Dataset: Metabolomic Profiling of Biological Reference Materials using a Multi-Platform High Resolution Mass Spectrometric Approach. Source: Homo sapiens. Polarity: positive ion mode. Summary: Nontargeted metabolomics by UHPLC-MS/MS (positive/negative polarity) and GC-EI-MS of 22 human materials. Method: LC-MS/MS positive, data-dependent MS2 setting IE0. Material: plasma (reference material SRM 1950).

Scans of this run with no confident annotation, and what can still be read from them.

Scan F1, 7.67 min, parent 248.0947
74.9507 [5] | 107.0492 [25] = C7H7O+ | 123.0871 [7] | 125.0597 [11] = C7H9O2+ | 135.0442 [20] = C8H7O2+ | 153.0547 [14] = C8H9O3+ loss of C2H9NOS | 171.0650 [47] = C8H11O4+ loss of C2H7NS | 231.0682 [100] = C10H15O4S+ loss of NH3 | 248.0942 [17] = C10H18NO4S+ precursor
Annotation?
Best ion formula, uncertain: C10H18NO4S+.

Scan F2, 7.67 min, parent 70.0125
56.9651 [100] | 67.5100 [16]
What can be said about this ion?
Reads as inorganic or metal-containing ion. A better scan would help confirm this.

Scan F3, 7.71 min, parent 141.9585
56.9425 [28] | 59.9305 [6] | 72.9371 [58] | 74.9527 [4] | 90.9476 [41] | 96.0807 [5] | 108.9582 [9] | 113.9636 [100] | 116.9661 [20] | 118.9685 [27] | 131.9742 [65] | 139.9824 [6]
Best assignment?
Reads as inorganic or metal-containing ion.

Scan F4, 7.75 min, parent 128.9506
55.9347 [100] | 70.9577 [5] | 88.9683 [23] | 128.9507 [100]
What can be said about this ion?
Reads as inorganic or metal-containing ion.

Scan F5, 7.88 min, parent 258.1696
58.0654 [30] = C3H8N+ | 104.1068 [4] = C5H14NO+ | 109.8546 [2] | 123.1167 [12] = C9H15+ | 140.1434 [4] = C9H18N+ | 258.1697 [100] = C13H24NO4+ precursor
Which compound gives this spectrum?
Ion C13H24NO4+, likely [M+H]+ of C13H23NO4; structure open.
Candidates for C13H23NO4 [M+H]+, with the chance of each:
  4-oxo-4-(2,2,6,6-tetramethylpiperidin-4-yl)oxybutanoic acid, CC1(C)CC(OC(=O)CCC(=O)O)CC(C)(C)N1: 0.22
  COC(=O)CC(=O)OC1CC(C)(C)NC(C)(C)C1: 0.07
  not listed: 0.71

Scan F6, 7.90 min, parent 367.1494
130.0654 [9] = C9H8N+ | 131.0345 [7] = C5H7O4+ | 132.0807 [9] = C9H10N+ | 144.0809 [12] = C10H10N+ | 156.0810 [13] = C11H10N+ | 188.0706 [66] = C11H10NO2+ | 202.0861 [14] = C12H12NO2+ | 205.0962 [7] = C11H13N2O2+ | 218.0660 [13] = C8H12NO6+ | 229.0968 [100] = C13H13N2O2+ | 230.0806 [7] = C13H12NO3+ | 254.0809 [7] = C15H12NO3+ | 258.1121 [23] = C15H16NO3+ | 271.1077 [7] = C15H15N2O3+ loss of C2H8O4 | 276.1224 [35] = C15H18NO4+ loss of C2H5NO3 | 296.0916 [5] = C17H14NO4+ loss of H9NO3 | 303.1347 [13] = C16H19N2O4+ loss of CH2O2 + H2O | 313.1183 [7] = C17H17N2O4+ loss of 3 H2O | 331.1287 [18] = C17H19N2O5+ loss of 2 H2O | 332.1131 [49] = C17H18NO6+ loss of H2O + NH3 | 349.1392 [72] = C17H21N2O6+ loss of H2O | 367.1482 [6] = C17H23N2O7+ precursor
Identity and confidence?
Likely 1-beta-D-Glucopyranosyl-L-tryptophan, NC(Cc1cn(C2OC(CO)C(O)C(O)C2O)c2ccccc12)C(=O)O or a close isomer (C17H22N2O7, [M+H]+).
Candidates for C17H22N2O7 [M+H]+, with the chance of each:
  Tryptophan 2-C-mannoside, NC(Cc1c(C2OC(CO)C(O)C(O)C2O)[nH]c2ccccc12)C(=O)O: 0.30
  1-beta-D-Glucopyranosyl-L-tryptophan, NC(Cc1cn(C2OC(CO)C(O)C(O)C2O)c2ccccc12)C(=O)O: 0.22
  O=C(O)C1Cc2c([nH]c3ccccc23)C(C(O)C(O)C(O)C(O)CO)N1: 0.03
  not listed: 0.45

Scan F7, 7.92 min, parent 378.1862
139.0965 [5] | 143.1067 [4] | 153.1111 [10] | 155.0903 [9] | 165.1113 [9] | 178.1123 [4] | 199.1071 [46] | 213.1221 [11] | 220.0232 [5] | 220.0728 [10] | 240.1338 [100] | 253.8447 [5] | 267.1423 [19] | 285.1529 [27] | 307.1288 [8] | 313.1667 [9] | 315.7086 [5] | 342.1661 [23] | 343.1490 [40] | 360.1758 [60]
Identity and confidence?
Precursor loses H2O to 360.1758, H2O + NH3 to 343.1490, 2 H2O to 342.1661. Ranked ion formulas (unconfirmed): C15H28N3O8+, score 0.81. Top candidate: [M+H]+ of C15H27N3O8. Assuming C15H28N3O8+: main product ions: 360.1758 C15H26N3O7+, 343.1490 C15H23N2O7+, 342.1661 C15H24N3O6+, 307.1288 C15H19N2O5+, 240.1338 C11H18N3O3+, 199.1071 C9H15N2O3+, 165.1113 C7H17O4+, 143.1067 C8H15O2+. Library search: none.

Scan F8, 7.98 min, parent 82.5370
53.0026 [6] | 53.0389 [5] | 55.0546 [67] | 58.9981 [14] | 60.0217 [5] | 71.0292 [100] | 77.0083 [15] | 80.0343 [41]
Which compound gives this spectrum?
Formula: undetermined. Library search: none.

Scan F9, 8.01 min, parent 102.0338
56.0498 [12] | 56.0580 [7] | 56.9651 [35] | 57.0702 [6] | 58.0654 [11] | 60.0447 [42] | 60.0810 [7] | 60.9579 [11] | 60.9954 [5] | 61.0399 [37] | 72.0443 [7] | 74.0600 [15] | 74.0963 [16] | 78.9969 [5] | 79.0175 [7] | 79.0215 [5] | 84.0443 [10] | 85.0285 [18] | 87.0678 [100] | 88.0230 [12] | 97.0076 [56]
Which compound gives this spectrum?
Formula: undetermined. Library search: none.

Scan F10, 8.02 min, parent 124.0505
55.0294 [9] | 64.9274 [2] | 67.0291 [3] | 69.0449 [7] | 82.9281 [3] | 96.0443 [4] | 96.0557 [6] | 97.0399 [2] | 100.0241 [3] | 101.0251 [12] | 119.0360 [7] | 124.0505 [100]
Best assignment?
The ion is C5H6N3O+.

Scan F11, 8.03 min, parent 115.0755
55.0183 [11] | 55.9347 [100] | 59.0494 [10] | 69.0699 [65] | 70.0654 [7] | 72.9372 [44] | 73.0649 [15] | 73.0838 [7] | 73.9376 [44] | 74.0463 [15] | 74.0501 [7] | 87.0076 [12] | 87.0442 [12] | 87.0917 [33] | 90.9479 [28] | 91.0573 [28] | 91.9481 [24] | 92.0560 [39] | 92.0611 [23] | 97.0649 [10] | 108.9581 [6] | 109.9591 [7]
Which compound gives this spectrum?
Ion C6H11O2+, likely [M+H]+ of C6H10O2; structure open. Much of the strong signal is not assigned to this ion.

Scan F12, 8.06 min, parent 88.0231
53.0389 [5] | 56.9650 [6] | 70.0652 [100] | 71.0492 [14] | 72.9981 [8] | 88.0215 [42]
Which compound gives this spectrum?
Formula: undetermined. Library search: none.

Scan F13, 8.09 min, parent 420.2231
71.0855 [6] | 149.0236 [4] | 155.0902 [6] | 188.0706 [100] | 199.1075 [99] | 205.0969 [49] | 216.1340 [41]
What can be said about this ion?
Fragments with one fitting formula: 71.0855 C5H11+. Formula: undetermined. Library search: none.

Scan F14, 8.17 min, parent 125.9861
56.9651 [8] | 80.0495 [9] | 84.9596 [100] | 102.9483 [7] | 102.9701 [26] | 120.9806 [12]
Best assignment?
Probably not a sample metabolite as such: calcium adduct ion, CaC3H4NO2+.

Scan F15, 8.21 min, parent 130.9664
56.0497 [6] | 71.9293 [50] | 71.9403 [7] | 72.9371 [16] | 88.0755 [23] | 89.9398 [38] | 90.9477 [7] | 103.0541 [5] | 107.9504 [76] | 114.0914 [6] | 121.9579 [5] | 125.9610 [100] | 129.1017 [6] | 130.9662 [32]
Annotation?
Reads as inorganic or metal-containing ion.
